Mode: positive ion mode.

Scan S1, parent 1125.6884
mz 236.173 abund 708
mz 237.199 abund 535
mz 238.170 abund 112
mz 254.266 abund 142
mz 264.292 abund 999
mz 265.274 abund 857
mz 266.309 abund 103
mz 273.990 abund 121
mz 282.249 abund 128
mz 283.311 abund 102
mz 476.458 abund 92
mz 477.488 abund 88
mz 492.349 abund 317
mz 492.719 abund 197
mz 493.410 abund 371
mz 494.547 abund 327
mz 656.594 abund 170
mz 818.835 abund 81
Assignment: The ion is C55H101N2O21+. This scan alone may not settle the call. tR 1235 s.

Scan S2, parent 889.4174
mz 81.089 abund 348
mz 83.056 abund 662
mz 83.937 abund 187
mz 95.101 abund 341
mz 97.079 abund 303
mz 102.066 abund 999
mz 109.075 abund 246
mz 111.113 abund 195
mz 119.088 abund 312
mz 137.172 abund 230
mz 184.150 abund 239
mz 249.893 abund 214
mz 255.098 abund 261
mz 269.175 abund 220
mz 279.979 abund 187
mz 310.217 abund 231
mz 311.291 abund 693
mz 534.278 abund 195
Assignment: No confident match or formula. tR 1239 s.

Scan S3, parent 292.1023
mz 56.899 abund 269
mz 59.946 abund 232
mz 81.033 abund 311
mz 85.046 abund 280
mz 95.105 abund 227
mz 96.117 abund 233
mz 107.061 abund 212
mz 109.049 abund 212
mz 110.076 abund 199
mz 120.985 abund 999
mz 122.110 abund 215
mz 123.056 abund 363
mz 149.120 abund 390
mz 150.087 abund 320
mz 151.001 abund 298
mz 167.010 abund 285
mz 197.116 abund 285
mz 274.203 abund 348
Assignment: Unassigned. tR 1235 s.

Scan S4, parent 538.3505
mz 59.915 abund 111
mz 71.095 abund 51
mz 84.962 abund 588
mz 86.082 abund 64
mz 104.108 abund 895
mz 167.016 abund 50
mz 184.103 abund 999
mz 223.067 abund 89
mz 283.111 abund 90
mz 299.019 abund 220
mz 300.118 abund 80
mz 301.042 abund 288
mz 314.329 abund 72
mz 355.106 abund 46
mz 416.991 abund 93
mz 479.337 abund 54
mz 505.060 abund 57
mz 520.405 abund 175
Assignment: Ion formula probably C26H53NO8P+. tR 1237 s.

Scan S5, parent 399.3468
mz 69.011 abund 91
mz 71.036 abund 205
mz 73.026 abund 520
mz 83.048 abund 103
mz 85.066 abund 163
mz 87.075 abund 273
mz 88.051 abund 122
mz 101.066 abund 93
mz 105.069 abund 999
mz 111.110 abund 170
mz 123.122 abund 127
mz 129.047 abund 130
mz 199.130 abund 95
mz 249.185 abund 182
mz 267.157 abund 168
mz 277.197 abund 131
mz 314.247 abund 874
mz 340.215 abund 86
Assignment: Ion formula probably C24H47O4+. tR 1237 s.

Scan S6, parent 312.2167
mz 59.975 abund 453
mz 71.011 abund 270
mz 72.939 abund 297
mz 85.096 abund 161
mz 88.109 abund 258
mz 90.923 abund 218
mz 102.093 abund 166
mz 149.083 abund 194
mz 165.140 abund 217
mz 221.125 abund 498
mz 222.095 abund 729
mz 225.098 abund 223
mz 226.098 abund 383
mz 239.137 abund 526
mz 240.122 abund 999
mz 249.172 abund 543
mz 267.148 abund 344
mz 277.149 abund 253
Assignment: Ion formula probably C17H30NO4+. tR 1245 s.

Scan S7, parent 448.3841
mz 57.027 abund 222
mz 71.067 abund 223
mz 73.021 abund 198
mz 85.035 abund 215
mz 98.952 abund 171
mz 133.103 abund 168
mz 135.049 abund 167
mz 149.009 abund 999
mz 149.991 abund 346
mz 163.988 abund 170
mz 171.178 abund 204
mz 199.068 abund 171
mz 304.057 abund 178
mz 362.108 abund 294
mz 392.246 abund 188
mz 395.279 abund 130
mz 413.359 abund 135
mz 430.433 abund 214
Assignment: No annotation. tR 1239 s.

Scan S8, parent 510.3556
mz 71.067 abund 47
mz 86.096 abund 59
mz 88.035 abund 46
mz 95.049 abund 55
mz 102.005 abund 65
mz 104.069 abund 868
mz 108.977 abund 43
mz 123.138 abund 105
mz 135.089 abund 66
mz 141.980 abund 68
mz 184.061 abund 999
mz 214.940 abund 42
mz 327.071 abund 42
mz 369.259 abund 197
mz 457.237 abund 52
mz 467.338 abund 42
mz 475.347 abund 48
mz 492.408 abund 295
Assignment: Unassigned. tR 1238 s.

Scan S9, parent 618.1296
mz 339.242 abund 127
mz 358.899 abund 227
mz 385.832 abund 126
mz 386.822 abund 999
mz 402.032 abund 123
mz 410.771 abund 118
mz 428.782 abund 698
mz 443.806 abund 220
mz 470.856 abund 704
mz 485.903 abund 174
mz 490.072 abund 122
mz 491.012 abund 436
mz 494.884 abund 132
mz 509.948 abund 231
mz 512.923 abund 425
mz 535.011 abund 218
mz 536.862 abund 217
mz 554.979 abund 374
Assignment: Reads as inorganic or metal-containing ion. Confidence 0.65. tR 1247 s.

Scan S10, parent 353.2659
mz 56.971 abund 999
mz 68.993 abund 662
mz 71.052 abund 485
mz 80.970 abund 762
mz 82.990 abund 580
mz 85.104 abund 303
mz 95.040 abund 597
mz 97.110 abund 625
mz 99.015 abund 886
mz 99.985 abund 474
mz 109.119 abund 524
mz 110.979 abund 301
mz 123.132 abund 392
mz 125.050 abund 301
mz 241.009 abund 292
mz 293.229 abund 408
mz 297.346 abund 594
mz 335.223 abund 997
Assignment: Unassigned. tR 1242 s.

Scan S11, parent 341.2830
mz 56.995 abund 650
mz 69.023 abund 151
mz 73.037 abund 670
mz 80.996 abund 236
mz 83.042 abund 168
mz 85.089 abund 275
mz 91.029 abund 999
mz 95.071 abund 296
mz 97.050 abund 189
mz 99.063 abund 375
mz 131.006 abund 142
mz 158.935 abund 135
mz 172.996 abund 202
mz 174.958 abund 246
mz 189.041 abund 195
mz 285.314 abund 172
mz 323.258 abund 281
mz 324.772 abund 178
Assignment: Unassigned. tR 1236 s.

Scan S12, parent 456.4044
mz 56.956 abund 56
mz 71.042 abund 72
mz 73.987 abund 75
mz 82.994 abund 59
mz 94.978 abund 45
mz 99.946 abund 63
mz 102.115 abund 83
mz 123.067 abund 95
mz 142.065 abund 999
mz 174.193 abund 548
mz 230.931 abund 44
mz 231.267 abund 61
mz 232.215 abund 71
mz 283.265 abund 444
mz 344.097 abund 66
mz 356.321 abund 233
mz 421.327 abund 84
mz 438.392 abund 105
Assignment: Precursor loses H2O to 438.392. tR 1236 s.

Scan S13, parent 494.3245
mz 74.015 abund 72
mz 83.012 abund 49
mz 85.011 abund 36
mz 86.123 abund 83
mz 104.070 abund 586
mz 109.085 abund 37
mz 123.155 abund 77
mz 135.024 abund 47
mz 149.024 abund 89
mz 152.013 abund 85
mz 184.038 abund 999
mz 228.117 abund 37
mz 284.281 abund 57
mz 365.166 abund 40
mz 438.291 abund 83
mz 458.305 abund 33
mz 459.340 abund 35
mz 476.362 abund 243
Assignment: Ion formula probably C24H49NO7P+. tR 1238 s.

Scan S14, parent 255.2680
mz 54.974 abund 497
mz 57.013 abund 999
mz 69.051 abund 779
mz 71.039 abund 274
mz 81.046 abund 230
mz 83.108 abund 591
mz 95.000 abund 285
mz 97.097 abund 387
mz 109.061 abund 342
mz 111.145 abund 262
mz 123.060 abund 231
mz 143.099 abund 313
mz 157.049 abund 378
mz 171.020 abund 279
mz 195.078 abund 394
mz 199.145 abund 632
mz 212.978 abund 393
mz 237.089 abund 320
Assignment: No annotation. tR 1236 s.

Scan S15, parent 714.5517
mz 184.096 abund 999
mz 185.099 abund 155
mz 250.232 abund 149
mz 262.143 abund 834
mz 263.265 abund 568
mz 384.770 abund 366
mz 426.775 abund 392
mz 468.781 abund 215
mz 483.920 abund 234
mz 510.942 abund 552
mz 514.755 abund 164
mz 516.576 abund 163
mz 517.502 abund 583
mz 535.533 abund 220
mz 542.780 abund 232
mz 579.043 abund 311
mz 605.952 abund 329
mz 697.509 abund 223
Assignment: Ion formula probably C40H76NO9+. Much of the strong signal is not assigned to this ion. tR 1236 s.

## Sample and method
Source: Homo sapiens
Mass spectrometer: Orbitrap Eclipse
Material: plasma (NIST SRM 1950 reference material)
Method: MS/MS in quadrupole linear ion trap
Dataset: Maximizing MS/MS Acquisition for Lipidomics Using Capillary Separation and Orbitrap Tribrid Mass Spectrometer
